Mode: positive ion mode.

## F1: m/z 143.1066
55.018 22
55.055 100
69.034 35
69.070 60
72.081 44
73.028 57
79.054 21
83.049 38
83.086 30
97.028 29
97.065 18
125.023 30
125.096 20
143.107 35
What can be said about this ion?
Mass differences fit H2O to 125.096, C2H6O to 97.065, C2H4O2 to 83.086. Fragments with one fitting formula: 125.096 C8H13O+, 97.065 C6H9O+, 83.086 C6H11+, 83.049 C5H7O+, 73.028 C3H5O2+, 72.081 C4H10N+, 69.070 C5H9+, 69.034 C4H5O+, 55.055 C4H7+, 55.018 C3H3O+. It comes off at 11 s.

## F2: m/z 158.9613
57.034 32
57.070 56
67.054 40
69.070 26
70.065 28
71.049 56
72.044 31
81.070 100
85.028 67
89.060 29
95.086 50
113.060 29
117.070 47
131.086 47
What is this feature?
Reads as iron adduct ion (FeC3H5NO3+). A better scan would help confirm this. (p = 0.95). It comes off at 14 s.

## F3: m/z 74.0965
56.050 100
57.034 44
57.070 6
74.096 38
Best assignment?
Best ion formula, uncertain: C4H12N+. It comes off at 14 s.

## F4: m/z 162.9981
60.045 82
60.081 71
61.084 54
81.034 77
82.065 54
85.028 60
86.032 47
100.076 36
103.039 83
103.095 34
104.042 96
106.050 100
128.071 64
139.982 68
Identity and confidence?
Reads as inorganic or metal-containing ion. A better scan would help confirm this. (p = 0.78). It comes off at 14 s.

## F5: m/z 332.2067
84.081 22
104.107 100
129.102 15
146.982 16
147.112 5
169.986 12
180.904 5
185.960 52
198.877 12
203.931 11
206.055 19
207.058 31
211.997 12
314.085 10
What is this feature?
Fragments with one fitting formula: 147.112 C6H15N2O2+, 129.102 C6H13N2O+, 104.107 C5H14NO+, 84.081 C5H10N+. Possible markers: 104.107 (choline), 84.081 (lysine or pipecolate immonium). It comes off at 14 s.

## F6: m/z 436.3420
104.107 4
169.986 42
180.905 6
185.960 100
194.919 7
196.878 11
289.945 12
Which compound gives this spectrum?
Composition C26H46NO4+; not identified further. A better scan would help confirm this. Some main peaks are unassigned, so the spectrum may be mixed. It comes off at 14 s.

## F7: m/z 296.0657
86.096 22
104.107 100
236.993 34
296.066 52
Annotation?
[M+K]+ of C8H20NO6P, probably Glycero-3-phosphocholine, C[N+](C)(C)CCOP(=O)([O-])OCC(O)CO. Likely class: Glycerophospholipids. (p = 0.87). It comes off at 16 s.
Peak assignments: 86.096: C5H12N+; 104.107: C5H14NO+ choline; 236.993: C5H11KO6P+ from *CCOP(=O)([O-])OCC(O)CO; 296.066: precursor
Structure candidates for C8H20NO6P [M+K]+, most likely first: Glycero-3-phosphocholine, C[N+](C)(C)CCOP(=O)([O-])OCC(O)CO: 0.87; none of these: 0.13

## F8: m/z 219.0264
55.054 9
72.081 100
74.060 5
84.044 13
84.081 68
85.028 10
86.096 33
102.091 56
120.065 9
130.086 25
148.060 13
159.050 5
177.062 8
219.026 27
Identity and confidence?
Fragments with one fitting formula: 85.028 C4H5O2+, 84.044 C4H6NO+. It comes off at 16 s.

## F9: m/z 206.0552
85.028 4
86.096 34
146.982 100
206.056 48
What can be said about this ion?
[M+Na]+ of C5H14NO4P, probably Phosphocholine, C[N+](C)(C)CCOP(=O)([O-])O. Likely class: Organic phosphoric acids and derivatives. (p = 0.90). It comes off at 16 s.
Peak assignments: 86.096: C5H12N+; 146.982: C2H5NaO4P+ (loss of C3H9N); 206.056: precursor
Structure candidates for C5H14NO4P [M+Na]+, most likely first: Phosphocholine, C[N+](C)(C)CCOP(=O)([O-])O: 0.90; none of these: 0.10

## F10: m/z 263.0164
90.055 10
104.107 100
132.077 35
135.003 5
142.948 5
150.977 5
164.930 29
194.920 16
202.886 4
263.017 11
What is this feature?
Unknown. It comes off at 18 s.

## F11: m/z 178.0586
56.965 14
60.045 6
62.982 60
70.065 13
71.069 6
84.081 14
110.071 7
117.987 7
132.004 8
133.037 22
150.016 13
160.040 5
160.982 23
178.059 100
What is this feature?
Best ion formula, uncertain: C6H9N3NaO2+. A better scan would help confirm this. It comes off at 18 s.

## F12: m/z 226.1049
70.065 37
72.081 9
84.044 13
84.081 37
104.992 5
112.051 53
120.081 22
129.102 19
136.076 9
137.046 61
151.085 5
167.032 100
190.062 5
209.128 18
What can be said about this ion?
[M+Na]+ of C9H17NO4, probably Acetylcarnitine, CC(=O)OC(CC(=O)O)C[N+](C)(C)C. (p = 0.71). It comes off at 19 s.
Peak assignments: 70.065: C4H8N+; 72.081: C4H10N+; 84.044: C4H6NO+; 84.081: C5H10N+; 120.081: C8H10N+; 136.076: C8H10NO+ (loss of CH7NaO3); 167.032: C6H8NaO4+ (loss of C3H9N)
Structure candidates for C9H18NO4 [M+Na]+, most likely first: Acetylcarnitine, CC(=O)OC(CC(=O)O)C[N+](C)(C)C: 0.71; none of these: 0.29

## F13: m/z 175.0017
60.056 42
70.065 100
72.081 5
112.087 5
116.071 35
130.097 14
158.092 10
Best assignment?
Unknown. It comes off at 20 s.

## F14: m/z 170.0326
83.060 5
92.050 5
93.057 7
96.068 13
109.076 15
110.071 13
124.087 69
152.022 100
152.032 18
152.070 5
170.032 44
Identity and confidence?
Composition C4H9KN3O2+; not identified further. This ion alone may not settle the call. It comes off at 20 s.

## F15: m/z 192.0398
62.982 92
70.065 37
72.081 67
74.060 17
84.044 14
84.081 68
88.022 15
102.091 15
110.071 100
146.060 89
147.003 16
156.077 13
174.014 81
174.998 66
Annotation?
Fragments with one fitting formula: 84.044 C4H6NO+. It comes off at 20 s.

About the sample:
Sample origin: Mus musculus
Instrument: Q Exactive
Preparation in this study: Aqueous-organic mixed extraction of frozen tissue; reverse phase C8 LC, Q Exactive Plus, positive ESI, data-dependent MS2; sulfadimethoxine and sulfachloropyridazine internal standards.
Material: large intestine tissue
Setting: 7.5 cm from anus
Health: healthy
Treatment: uninfected control
Time: 89 days post infection
Method: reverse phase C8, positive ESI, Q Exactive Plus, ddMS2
Project: Mice GIMap Large-Intestine Positive
